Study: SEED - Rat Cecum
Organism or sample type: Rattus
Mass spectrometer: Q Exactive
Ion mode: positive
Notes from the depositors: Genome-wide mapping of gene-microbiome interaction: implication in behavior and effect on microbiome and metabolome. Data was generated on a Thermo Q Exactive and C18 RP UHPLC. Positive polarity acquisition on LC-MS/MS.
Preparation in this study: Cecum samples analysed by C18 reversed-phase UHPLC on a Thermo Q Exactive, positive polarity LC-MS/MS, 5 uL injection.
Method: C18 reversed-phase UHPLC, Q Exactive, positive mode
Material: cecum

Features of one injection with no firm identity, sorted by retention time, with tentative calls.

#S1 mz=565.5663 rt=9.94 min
281.2946 28 C18H37N2+; 282.2783 100 C18H36NO+; 283.2819 10; 299.3051 19 C18H39N2O+; 309.3257 26 C20H41N2+; 310.3092 97 C20H40NO+; 311.3134 11; 327.3364 19 C20H43N2O+; 565.5650 5 precursor
Assignment: Likely N-[2-(hexadecanoylamino)ethyl]octadecanamide, CCCCCCCCCCCCCCCCCC(=O)NCCNC(=O)CCCCCCCCCCCCCCC or a close isomer (C36H72N2O2, [M+H]+). Class: Fatty Acyls. Estimated probability 0.73.
Candidates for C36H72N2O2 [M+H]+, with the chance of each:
- N-[2-(hexadecanoylamino)ethyl]octadecanamide, CCCCCCCCCCCCCCCCCC(=O)NCCNC(=O)CCCCCCCCCCCCCCC 0.73
- other 0.27

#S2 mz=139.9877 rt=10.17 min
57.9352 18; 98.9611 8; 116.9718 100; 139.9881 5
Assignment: Likely inorganic or metal-containing ion. Estimated probability 0.80.

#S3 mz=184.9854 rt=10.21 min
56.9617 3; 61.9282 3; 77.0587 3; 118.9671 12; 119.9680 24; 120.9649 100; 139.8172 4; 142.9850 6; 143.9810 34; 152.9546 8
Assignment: Likely inorganic or metal-containing ion. Estimated probability 0.80.

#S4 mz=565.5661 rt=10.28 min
281.2944 31 C18H37N2+; 282.2785 100 C18H36NO+; 283.2824 12; 299.3061 19 C18H39N2O+; 309.3252 30 C20H41N2+; 310.3093 94 C20H40NO+; 311.3135 10; 327.3363 22 C20H43N2O+; 565.5664 4 precursor
Assignment: Likely N-[2-(hexadecanoylamino)ethyl]octadecanamide, CCCCCCCCCCCCCCCCCC(=O)NCCNC(=O)CCCCCCCCCCCCCCC or a close isomer (C36H72N2O2, [M+H]+). Class: Fatty Acyls. Estimated probability 0.73.
Candidates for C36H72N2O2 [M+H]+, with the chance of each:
- N-[2-(hexadecanoylamino)ethyl]octadecanamide, CCCCCCCCCCCCCCCCCC(=O)NCCNC(=O)CCCCCCCCCCCCCCC 0.73
- other 0.27

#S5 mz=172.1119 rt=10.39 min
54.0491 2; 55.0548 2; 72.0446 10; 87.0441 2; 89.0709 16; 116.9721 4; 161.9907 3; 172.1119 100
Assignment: Ion formula probably C12H14N+. A better scan would help confirm this.

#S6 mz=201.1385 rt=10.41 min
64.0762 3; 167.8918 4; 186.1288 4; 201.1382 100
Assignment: Ion formula probably C13H17N2+.

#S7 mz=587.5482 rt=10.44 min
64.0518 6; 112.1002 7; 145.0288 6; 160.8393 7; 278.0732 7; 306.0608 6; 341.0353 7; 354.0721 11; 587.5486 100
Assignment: Ion formula C36H72N2NaO2+; adduct and structure open. This ion alone may not settle the call.

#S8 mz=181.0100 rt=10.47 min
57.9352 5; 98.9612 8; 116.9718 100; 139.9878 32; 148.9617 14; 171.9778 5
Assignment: Likely inorganic or metal-containing ion. Estimated probability 0.80.

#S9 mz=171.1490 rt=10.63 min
72.0447 70 C3H6NO+; 83.0858 13 C6H11+; 87.9770 9; 89.0711 100 C3H9N2O+; 116.9717 36; 139.9883 14; 171.1487 97 precursor
Assignment: Tentatively 3-Cyclohexyl-1,1-dimethylurea, CN(C)C(=O)NC1CCCCC1 (C9H18N2O, [M+H]+). Estimated probability 0.57.
Candidates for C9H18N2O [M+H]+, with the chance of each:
- 3-Cyclohexyl-1,1-dimethylurea, CN(C)C(=O)NC1CCCCC1 0.57
- other 0.43

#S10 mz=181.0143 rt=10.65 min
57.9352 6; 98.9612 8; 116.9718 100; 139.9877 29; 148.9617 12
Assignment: Likely inorganic or metal-containing ion. Estimated probability 0.80.

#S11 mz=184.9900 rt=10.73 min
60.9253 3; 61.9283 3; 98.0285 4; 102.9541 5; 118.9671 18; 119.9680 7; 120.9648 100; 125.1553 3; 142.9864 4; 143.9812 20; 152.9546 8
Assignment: Likely inorganic or metal-containing ion. Estimated probability 0.80.

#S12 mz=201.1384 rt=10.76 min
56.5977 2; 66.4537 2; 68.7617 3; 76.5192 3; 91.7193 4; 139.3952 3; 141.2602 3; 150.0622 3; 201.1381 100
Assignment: Ion formula C13H17N2+; adduct and structure open. A better scan would help confirm this.

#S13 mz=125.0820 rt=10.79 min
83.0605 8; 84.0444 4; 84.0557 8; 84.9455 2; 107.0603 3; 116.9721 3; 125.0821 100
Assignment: Small ions: 84.0557 C3H6N3+, 84.0444 C4H6NO+, 83.0605 C4H7N2+. No formula scored well. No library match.

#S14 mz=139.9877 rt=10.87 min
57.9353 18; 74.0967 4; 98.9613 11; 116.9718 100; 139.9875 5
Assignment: Likely inorganic or metal-containing ion. Estimated probability 0.80.

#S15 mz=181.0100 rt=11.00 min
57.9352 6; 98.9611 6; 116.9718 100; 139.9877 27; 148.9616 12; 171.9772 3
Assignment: Likely inorganic or metal-containing ion. Estimated probability 0.80.

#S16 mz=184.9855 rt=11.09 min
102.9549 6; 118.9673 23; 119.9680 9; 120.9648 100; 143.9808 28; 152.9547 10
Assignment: Likely inorganic or metal-containing ion. Estimated probability 0.80.

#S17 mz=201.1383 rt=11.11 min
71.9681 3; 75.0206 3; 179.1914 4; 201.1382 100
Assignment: Ion formula probably C13H17N2+. A better scan would help confirm this.

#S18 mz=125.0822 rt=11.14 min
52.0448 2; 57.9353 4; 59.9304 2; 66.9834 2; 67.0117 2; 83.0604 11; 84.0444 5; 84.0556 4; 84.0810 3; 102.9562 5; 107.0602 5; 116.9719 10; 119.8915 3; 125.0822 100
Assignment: Small ions: 84.0810 C5H10N+, 84.0556 C3H6N3+, 84.0444 C4H6NO+, 83.0604 C4H7N2+. No formula scored well. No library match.

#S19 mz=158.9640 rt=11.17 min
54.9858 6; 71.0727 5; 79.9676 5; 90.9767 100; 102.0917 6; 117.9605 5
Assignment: Likely inorganic or metal-containing ion. Estimated probability 0.80.

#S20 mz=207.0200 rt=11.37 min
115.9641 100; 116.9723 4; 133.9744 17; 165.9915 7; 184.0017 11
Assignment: Likely inorganic or metal-containing ion. A better scan would help confirm this. Estimated probability 0.78.

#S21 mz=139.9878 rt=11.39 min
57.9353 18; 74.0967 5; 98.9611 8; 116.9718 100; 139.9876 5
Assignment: Likely inorganic or metal-containing ion. Estimated probability 0.80.

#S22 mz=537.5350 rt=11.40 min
281.2950 30 C18H37N2+; 282.2785 100 C18H36NO+; 283.2814 10; 299.3054 21 C18H39N2O+
Assignment: [M+H]+ of C34H68N2O2; a weak lead is N-[2-(hexadecanoylamino)ethyl]hexadecanamide, CCCCCCCCCCCCCCCC(=O)NCCNC(=O)CCCCCCCCCCCCCCC or something close to it. Class: Fatty Acyls. Estimated probability 0.68.
Candidates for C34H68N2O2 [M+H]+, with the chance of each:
- N-[2-(hexadecanoylamino)ethyl]hexadecanamide, CCCCCCCCCCCCCCCC(=O)NCCNC(=O)CCCCCCCCCCCCCCC 0.68
- other 0.32
